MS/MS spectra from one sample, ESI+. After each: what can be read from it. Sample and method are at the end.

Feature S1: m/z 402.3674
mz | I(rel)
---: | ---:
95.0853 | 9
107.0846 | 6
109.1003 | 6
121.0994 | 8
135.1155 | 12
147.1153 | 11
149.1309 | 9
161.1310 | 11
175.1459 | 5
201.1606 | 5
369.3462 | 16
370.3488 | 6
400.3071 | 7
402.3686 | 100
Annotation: Tentative formulas, best first: C22H48N3O3+, score 0.73. The first would be C22H47N3O3 as [M+H]+. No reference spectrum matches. Observed at 10.3 min.

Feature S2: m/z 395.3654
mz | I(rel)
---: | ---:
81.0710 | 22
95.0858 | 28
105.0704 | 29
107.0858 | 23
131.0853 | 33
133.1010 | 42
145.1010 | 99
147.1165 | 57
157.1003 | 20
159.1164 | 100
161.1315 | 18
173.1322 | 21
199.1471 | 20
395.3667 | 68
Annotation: Ion formula probably C29H47+. Likely class: Steroids and steroid derivatives. Estimated probability 0.88. Observed at 9.2 min.
Ranked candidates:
- Ikshusterol, CCC(CCC(C)C1CCC2C3C(O)C=C4CC(O)CCC4(C)C3CCC12C)C(C)C as [M+H-2H2O]+, p=0.19
- Stigmast-4-ene-3,6-diol, CCC(CCC(C)C1CCC2C3CC(O)C4=CC(O)CCC4(C)C3CCC12C)C(C)C as [M+H-2H2O]+, p=0.04
- CCC(CCC(C)C1CCC2C3C=CC4=CC=CCC4(C)C3CCC12C)C(C)C as [M+H]+, p=0.04
- none of these, p=0.73

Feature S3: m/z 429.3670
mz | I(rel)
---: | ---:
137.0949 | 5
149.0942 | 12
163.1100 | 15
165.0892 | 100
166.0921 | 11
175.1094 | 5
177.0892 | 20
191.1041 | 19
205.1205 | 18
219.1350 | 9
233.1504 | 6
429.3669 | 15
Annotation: Tentative formulas, best first: C24H49N2O4+, score 0.16. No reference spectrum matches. Observed at 10.2 min.

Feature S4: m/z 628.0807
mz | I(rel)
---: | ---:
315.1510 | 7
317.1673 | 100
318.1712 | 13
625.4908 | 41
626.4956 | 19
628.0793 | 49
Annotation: Likely inorganic or metal-containing ion. A better scan would help confirm this. Estimated probability 0.51. Observed at 10.6 min.

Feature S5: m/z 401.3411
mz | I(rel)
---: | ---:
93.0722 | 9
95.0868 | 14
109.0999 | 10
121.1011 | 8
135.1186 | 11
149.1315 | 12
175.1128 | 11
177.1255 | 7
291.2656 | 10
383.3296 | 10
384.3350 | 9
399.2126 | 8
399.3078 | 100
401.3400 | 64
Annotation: Mass differences fit H2O to 383.3296. Ion formula probably C27H45O2+. Observed at 8.9 min.

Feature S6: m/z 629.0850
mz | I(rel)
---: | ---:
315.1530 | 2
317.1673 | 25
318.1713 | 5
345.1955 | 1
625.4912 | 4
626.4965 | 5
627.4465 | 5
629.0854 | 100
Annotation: Likely inorganic or metal-containing ion. A better scan would help confirm this. Estimated probability 0.71. Observed at 10.6 min.

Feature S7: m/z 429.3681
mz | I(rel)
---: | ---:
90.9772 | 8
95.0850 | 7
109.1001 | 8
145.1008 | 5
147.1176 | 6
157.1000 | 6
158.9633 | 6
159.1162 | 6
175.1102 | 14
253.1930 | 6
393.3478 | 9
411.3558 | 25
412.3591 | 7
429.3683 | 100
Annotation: Mass differences fit H2O to 411.3558, 2 H2O to 393.3478. Tentative formulas, best first: C24H49N2O4+, score 0.68. The first would be C24H48N2O4 as [M+H]+. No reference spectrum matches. Observed at 9.4 min.

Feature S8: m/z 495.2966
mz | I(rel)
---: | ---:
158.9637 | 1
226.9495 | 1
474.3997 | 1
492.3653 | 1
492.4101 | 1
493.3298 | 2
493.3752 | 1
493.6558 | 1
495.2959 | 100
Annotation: The ion is C29H45NaO3P+. This ion alone may not settle the call. Observed at 9.2 min.

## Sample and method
Source: Homo sapiens
Acquired on: impact
Clinical group: healthy
Material: feces
Method: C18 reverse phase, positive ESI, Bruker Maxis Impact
Extract: methanol-water (1:1)
Dataset: SEED Grants - - Fecal
Tags: GNPS, SEED Grants, Metabolomics, Fecal
